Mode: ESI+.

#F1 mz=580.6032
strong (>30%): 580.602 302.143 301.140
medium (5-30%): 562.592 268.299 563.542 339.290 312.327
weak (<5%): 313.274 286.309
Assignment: C38H78NO2+; most likely C38H77NO2 as [M+H]+. No structure assigned. Retention time: 8.5 min.

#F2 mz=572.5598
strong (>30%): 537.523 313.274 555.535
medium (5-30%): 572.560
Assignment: Best ion formula, uncertain: C35H74NO4+. Retention time: 8.3 min.
Assigned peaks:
- 572.560: precursor
- 555.535: C35H71O4+ loss of NH3
- 537.523: C35H69O3+ loss of H2O + NH3
- 313.274: C19H37O3+

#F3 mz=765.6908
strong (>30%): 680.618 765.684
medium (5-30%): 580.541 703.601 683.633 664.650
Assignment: Best ion formula, uncertain: C50H89N2O3+. Another ion of the same compound would help confirm this. Retention time: 9.2 min.
Assigned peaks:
- 765.684: precursor
- 683.633: C46H83O3+ loss of C4H6N2
- 680.618: C45H80N2O2+•
- 580.541: C40H70NO+

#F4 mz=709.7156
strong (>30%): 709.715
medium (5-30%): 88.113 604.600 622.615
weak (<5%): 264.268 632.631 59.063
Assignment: Small ions: 88.113 C5H14N+. Ranked ion formulas (unconfirmed): C45H93N2O3+, score 0.09. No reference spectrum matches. Retention time: 8.4 min.

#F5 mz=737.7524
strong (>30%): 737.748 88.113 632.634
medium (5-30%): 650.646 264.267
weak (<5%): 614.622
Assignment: Small ions: 88.113 C5H14N+. Ranked ion formulas (unconfirmed): C47H97N2O3+, score 0.14. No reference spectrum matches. Retention time: 8.9 min.

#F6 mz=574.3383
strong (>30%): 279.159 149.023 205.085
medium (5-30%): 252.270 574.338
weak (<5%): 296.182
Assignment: Ranked ion formulas (unconfirmed): C32H48NO8+, score 0.34. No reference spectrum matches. Retention time: 8.7 min.

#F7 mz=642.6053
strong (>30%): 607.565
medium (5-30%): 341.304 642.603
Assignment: Best ion formula, uncertain: C39H80NO5+. Retention time: 8.8 min.
Assigned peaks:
- 642.603: precursor
- 607.565: C39H75O4+ loss of H2O + NH3
- 341.304: C21H41O3+

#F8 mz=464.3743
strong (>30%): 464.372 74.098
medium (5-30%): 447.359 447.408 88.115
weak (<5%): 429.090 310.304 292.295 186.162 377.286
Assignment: Best ion formula, uncertain: C28H50NO4+. This scan alone may not settle the call. Retention time: 8.7 min.

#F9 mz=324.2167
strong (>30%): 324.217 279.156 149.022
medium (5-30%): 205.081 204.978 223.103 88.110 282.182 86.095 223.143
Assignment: Best ion formula, uncertain: C18H30NO4+. This scan alone may not settle the call. Retention time: 8.8 min.

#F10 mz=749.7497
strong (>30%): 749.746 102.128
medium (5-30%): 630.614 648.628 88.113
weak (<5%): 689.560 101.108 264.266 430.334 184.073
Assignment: Small ions: 102.128 C6H16N+, 101.108 C5H13N2+, 88.113 C5H14N+. Ranked ion formulas (unconfirmed): C48H97N2O3+, score 0.18. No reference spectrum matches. Retention time: 8.5 min.

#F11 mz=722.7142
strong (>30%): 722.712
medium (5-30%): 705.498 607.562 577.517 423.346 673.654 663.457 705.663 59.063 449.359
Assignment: No formula scored well. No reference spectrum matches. Retention time: 9.1 min.

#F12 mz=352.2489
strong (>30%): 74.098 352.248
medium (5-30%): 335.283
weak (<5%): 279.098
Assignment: Ion formula C20H34NO4+; adduct and structure open. This scan alone may not settle the call. Retention time: 8.8 min.

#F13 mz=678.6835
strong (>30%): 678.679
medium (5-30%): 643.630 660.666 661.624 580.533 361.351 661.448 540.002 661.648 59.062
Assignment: Likely inorganic or metal-containing ion. Retention time: 9.1 min.

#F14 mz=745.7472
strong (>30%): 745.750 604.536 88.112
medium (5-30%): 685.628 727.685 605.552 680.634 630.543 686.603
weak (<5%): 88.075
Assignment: Small ions: 88.112 C5H14N+, 88.075 C4H10NO+. No formula scored well. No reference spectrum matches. Retention time: 9.3 min.

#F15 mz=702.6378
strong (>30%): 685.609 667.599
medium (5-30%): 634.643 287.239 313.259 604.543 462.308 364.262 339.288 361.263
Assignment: Best ion formula, uncertain: C45H84NO4+. Retention time: 9.0 min.
Assigned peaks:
- 685.609: C45H81O4+ loss of NH3
- 667.599: C45H79O3+ loss of H2O + NH3
- 604.543: C42H70NO+ loss of C3H14O3
- 361.263: C22H35NO3+•
- 339.288: C21H39O3+

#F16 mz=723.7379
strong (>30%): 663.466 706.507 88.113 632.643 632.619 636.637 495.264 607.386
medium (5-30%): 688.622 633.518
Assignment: Small ions: 88.113 C5H14N+. No formula scored well. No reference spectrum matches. Retention time: 8.9 min.

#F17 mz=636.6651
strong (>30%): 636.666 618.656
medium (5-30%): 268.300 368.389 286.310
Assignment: Tentatively N-[(2S,3R)-3-hydroxyoctadecan-2-yl]tetracosanamide, CCCCCCCCCCCCCCCCCCCCCCCC(=O)NC(C)C(O)CCCCCCCCCCCCCCC or a related isomer (C42H85NO2, [M+H]+). Retention time: 9.3 min.
Candidates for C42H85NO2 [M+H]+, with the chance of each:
- N-[(2S,3R)-3-hydroxyoctadecan-2-yl]tetracosanamide, CCCCCCCCCCCCCCCCCCCCCCCC(=O)NC(C)C(O)CCCCCCCCCCCCCCC, p=0.53
- N-(1-hydroxyoctadecan-2-yl)tetracosanamide, CCCCCCCCCCCCCCCCCCCCCCCC(=O)NC(CO)CCCCCCCCCCCCCCCC, p=0.05
- other, p=0.42
Assigned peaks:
- 636.666: precursor
- 618.656: C42H84NO+ loss of H2O
- 368.389: C24H50NO+
- 286.310: C18H40NO+
- 268.300: C18H38N+

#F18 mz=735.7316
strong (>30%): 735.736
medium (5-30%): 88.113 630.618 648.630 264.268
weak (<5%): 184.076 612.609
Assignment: Small ions: 88.113 C5H14N+. Ranked ion formulas (unconfirmed): C47H95N2O3+, score 0.18. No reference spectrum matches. Retention time: 8.4 min.

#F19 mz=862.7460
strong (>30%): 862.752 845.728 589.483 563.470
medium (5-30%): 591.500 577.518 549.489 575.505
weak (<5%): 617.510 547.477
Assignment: Ion formula C53H100NO7+; adduct and structure open. Likely class: Glycerolipids. Retention time: 9.3 min.
Assigned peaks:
- 862.752: precursor
- 617.510: C39H69O5+
- 591.500: C37H67O5+
- 589.483: C37H65O5+
- 577.518: C37H69O4+
- 575.505: C37H67O4+
- 563.470: C35H63O5+
- 549.489: C35H65O4+

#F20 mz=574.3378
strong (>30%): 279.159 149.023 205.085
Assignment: Tentatively Dibutyl phthalate, CCCCOC(=O)c1ccccc1C(=O)OCCCC or a related isomer (C16H22O4, [2M+NH4]+). Another ion of the same compound would help confirm this. Retention time: 9.2 min.
Assigned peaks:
- 279.159: C16H23O4+
- 205.085: C12H13O3+
- 149.023: C8H5O3+

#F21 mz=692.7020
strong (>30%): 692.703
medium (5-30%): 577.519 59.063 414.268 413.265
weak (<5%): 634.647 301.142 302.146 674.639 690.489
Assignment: Best ion formula, uncertain: C44H90N3O2+. Another ion of the same compound would help confirm this. Retention time: 8.9 min.

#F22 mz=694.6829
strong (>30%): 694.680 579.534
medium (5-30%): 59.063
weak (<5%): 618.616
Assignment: Likely inorganic or metal-containing ion. Retention time: 8.6 min.

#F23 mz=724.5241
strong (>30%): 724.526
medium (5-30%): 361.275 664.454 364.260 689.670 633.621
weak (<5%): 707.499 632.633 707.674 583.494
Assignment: Best ion formula, uncertain: C41H75NO7P+. Retention time: 8.9 min.

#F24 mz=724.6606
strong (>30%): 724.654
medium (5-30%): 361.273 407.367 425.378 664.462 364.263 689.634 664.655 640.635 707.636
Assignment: Neutral losses: NH3 to 707.636. Ranked ion formulas (unconfirmed): C48H86NO3+, score 0.85. If C48H86NO3+: peaks explained: 707.636 C48H83O3+, 640.635 C44H82NO+, 425.378 C30H49O+, 407.367 C30H47+, 364.263 C25H34NO+, 361.273 C23H37O3+. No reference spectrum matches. Retention time: 9.2 min.

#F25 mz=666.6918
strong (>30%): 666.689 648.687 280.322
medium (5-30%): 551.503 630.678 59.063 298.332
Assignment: Likely inorganic or metal-containing ion. Retention time: 8.9 min.

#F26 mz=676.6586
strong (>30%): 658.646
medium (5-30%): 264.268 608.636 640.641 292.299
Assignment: A weak lead: Cer 44:2;O2, C44H85NO3, [M+H]+. Retention time: 8.9 min.
Assigned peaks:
- 658.646: C44H84NO2+ loss of H2O
- 640.641: C44H82NO+ loss of 2 H2O
- 608.636: C40H82NO2+ loss of C4H4O
- 292.299: C20H38N+
- 264.268: C18H34N+

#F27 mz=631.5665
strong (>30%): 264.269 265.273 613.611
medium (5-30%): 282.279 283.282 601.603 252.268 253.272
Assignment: Best ion formula, uncertain: C41H75O4+. Another ion of the same compound would help confirm this. Retention time: 8.4 min.

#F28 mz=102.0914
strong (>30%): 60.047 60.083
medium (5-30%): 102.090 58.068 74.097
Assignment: Best ion formula, uncertain: C5H12NO+. Retention time: 8.6 min.

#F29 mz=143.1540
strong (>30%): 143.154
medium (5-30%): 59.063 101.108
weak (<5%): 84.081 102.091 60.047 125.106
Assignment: C8H19N2+; most likely C8H18N2 as [M+H]+. No structure assigned. Likely class: Organonitrogen compounds. Retention time: 8.4 min.
Candidates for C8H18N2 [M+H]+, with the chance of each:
- N,N'-di(propan-2-yl)ethene-1,2-diamine, CC(C)NC=CNC(C)C, p=0.06
- N,N'-di(propan-2-yl)ethanimidamide, CC(=NC(C)C)NC(C)C, p=0.06
- other, p=0.88
Assigned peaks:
- 143.154: precursor
- 101.108: C5H13N2+ loss of C3H6
- 84.081: C5H10N+ loss of C3H9N

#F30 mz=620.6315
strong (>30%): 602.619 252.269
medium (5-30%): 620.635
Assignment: Best ion formula, uncertain: C41H82NO2+. This scan alone may not settle the call. Retention time: 9.1 min.
Assigned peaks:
- 620.635: precursor
- 602.619: C41H80NO+ loss of H2O
- 252.269: C17H34N+

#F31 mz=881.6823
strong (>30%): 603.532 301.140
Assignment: Best ion formula, uncertain: C53H94NaO8+. Retention time: 8.4 min.
Assigned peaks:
- 301.140: C16H22NaO4+

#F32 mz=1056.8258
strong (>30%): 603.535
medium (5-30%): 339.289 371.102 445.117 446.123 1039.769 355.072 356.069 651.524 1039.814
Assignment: Best ion formula, uncertain: C60H115NO11P+. Retention time: 8.7 min.
Candidates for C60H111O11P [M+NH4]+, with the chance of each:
- CCCCCCCCC=CCCCCCCCC(=O)OCC(O)COP(=O)(O)OCC(COC(=O)CCCCCCCC=CCCCCCCCC)OC(=O)CCCCCCCC=CCCCCCCCC, p=0.09
- CCCCCCCCC=CCCCCCCCC(=O)OCC(COP(=O)(O)OCC(CO)OC(=O)CCCCCCCC=CCCCCCCCC)OC(=O)CCCCCCCC=CCCCCCCCC, p=0.06
- other, p=0.85
Assigned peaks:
- 603.535: C39H71O4+
- 371.102: C20H20O5P+
- 355.072: C19H16O5P+
- 339.289: C21H39O3+

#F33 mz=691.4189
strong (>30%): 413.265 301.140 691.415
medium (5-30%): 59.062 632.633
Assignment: C40H60NaO8+; most likely C40H60O8 as [M+Na]+. No structure assigned. Retention time: 8.5 min.
Assigned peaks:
- 691.415: precursor
- 413.265: C24H38NaO4+
- 301.140: C16H22NaO4+

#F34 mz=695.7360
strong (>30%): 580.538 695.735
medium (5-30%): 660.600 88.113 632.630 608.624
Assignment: Likely inorganic or metal-containing ion. Retention time: 8.9 min.

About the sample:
Sample origin: Mus musculus
Genotype: wild type
Material: macrophages
Treatment: adipocyte conditioned medium, palmitate + oleate
Method: QTOF positive mode
Project: Metabolomics Workbench ST000684 - GNPS - Effect of fatty acids on macrophage (wild type versus knockout) lipid levels
Keywords: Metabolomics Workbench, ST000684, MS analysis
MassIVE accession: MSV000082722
